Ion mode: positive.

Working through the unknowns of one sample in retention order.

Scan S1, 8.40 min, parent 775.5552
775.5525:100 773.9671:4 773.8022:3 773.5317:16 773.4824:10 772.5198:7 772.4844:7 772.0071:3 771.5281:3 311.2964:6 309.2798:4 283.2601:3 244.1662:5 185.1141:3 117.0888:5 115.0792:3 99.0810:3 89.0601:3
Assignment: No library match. No confident formula. Low-mass fragments fit 99.0810 C6H11O+, 89.0601 C4H9O2+.

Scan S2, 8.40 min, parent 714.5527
712.9424:12 712.5043:17 712.4532:16 711.9833:13 711.9485:13 711.5143:19 711.4592:10 710.9609:13 698.5569:10 697.5417:35 696.5418:53[C40H74NO8+] 535.4943:12 534.4861:48[C34H64NO3+] 516.4778:15[C34H62NO2+] 309.2849:17 280.2615:9 263.2568:24 262.2529:100[C18H32N+]
Assignment: Ion C40H76NO9+, likely [M+H]+ of C40H75NO9; structure open. Likely class: Sphingolipids. Estimated probability 0.97.

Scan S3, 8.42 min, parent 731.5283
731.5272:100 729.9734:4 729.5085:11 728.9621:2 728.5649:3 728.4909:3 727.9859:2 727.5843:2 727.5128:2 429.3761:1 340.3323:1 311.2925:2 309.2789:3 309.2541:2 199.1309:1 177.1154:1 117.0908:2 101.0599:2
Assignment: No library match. No confident formula. Low-mass fragments fit 117.0908 C6H13O2+, 101.0599 C5H9O2+.

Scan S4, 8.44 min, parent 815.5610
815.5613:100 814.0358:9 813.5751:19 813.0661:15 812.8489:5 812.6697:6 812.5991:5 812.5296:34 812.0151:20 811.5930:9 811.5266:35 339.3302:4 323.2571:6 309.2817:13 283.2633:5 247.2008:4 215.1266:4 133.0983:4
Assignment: Best ion formula, uncertain: C42H82NNaO10P+. What was isolated is the M+1 isotope of that ion.

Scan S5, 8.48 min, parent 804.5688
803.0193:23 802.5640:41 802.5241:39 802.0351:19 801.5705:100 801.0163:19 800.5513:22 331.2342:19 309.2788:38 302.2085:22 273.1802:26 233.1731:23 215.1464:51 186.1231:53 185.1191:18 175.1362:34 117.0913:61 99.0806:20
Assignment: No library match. No confident formula. Low-mass fragments fit 117.0913 C6H13O2+, 99.0806 C6H11O+.

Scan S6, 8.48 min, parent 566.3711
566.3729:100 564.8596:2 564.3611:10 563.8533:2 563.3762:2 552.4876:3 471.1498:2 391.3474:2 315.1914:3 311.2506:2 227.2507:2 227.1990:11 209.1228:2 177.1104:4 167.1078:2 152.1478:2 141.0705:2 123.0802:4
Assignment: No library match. No confident formula. Low-mass fragments fit 141.0705 C11H9+, 123.0802 C8H11O+.

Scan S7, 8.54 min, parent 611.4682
611.4662:10[C39H63O5+ precursor] 609.4539:6 609.4106:7 608.4181:6 425.3652:7 424.3670:45 423.3617:100[C30H47O+] 367.3520:4 205.1939:6 173.1283:4 163.1112:5[C11H15O+] 159.1161:5[C12H15+] 121.1024:4
Assignment: Best ion formula, uncertain: C39H63O5+. Estimated probability 0.77.

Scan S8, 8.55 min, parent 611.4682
611.4680:16[C39H63O5+ precursor] 609.4303:7 425.3766:7[C30H49O+] 424.3681:37 423.3607:100[C30H47O+] 205.1955:6[C15H25+]
Assignment: Best ion formula, uncertain: C39H63O5+. Estimated probability 0.82.

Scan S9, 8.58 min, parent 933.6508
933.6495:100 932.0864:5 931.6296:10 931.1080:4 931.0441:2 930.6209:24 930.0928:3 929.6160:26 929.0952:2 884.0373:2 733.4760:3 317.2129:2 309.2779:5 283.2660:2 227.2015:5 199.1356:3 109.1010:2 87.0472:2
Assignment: Best ion formula, uncertain: C48H94NaO15+. Another ion of the same compound would help confirm this.

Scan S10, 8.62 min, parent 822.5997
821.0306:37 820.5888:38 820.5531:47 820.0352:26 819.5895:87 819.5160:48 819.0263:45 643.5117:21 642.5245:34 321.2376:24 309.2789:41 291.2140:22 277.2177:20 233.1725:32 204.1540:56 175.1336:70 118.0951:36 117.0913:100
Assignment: Best ion formula, uncertain: C47H85NO8P+. This scan alone may not settle the call.

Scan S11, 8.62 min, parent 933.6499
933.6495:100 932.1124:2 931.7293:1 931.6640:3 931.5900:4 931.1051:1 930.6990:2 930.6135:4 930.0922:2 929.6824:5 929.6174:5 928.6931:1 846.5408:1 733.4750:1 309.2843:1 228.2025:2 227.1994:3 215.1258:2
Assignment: Best ion formula, uncertain: C48H94NaO15+. Another ion of the same compound would help confirm this.

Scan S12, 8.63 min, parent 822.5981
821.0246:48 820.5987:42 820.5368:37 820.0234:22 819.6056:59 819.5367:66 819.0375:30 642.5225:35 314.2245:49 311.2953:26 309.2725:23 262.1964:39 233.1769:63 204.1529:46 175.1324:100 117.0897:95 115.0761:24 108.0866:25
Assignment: Best ion formula, uncertain: C47H85NO8P+. This scan alone may not settle the call.

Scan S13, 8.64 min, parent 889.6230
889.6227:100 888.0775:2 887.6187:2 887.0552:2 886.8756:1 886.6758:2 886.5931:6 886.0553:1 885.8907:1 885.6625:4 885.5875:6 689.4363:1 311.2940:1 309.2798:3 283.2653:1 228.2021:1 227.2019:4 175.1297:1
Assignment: Best ion formula, uncertain: C46H90NaO14+. This scan alone may not settle the call.

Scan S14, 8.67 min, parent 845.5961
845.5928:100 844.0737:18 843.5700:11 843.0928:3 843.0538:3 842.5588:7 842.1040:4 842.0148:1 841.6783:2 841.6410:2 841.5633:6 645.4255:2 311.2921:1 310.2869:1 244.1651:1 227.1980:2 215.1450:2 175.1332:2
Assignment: Best ion formula, uncertain: C44H86NaO13+. This scan alone may not settle the call.

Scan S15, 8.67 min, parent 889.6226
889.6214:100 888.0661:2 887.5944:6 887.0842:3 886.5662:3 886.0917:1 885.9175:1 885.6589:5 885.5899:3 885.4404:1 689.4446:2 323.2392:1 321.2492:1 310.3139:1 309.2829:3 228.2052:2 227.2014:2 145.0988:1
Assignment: Best ion formula, uncertain: C46H90NaO14+. This scan alone may not settle the call.

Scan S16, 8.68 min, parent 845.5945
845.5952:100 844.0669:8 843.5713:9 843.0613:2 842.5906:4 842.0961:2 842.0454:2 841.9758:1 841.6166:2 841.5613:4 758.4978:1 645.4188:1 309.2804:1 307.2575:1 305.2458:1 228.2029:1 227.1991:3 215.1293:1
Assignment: Best ion formula, uncertain: C44H86NaO13+. This scan alone may not settle the call.

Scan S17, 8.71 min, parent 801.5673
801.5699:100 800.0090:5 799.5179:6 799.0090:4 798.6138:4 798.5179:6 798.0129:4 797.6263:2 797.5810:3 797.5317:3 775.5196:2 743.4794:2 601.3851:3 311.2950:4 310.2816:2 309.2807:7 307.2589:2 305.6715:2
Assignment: Best ion formula, uncertain: C42H82NaO12+. This scan alone may not settle the call.

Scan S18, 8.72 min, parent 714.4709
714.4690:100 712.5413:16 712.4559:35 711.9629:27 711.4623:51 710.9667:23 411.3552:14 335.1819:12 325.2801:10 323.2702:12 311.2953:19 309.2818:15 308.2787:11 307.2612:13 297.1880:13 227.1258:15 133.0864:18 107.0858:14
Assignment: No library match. No confident formula. Low-mass fragments fit 107.0858 C8H11+.

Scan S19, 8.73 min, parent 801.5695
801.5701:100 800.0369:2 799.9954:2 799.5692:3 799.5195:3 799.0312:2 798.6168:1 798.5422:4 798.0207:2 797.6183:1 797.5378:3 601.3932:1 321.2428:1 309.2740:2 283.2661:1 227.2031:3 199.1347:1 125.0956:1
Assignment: Best ion formula, uncertain: C42H82NaO12+. This scan alone may not settle the call.

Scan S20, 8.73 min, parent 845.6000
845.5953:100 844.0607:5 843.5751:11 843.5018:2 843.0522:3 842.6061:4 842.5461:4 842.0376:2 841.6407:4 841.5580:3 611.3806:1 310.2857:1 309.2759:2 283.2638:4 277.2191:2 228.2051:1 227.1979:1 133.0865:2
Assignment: Best ion formula, uncertain: C44H86NaO13+. This scan alone may not settle the call.

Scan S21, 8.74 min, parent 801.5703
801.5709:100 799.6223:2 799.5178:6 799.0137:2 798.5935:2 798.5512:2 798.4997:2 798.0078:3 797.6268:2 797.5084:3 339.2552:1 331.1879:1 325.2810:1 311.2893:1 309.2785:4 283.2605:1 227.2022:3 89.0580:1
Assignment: Best ion formula, uncertain: C42H82NaO12+. This scan alone may not settle the call.

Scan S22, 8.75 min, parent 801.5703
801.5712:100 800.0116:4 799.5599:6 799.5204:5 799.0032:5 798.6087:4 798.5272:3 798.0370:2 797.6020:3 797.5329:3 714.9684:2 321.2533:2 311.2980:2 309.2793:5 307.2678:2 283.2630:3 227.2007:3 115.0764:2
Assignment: Best ion formula, uncertain: C42H82NaO12+. This scan alone may not settle the call.

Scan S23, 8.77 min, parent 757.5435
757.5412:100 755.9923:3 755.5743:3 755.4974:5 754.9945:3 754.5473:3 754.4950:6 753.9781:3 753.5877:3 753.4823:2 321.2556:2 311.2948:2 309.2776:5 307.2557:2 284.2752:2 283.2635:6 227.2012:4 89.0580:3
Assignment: Best ion formula, uncertain: C40H78NaO11+. Another ion of the same compound would help confirm this.

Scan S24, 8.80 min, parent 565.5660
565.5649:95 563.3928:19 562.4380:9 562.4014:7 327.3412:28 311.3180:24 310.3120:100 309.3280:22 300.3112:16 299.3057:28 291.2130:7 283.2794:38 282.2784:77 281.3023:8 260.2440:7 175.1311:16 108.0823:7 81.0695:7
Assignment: Ion formula C36H73N2O2+; adduct and structure open. This scan alone may not settle the call.

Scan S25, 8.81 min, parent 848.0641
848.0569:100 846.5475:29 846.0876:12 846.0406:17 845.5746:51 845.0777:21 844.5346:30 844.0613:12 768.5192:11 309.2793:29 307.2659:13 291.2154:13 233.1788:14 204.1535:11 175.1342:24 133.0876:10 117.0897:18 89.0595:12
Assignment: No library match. No confident formula. Low-mass fragments fit 89.0595 C4H9O2+.
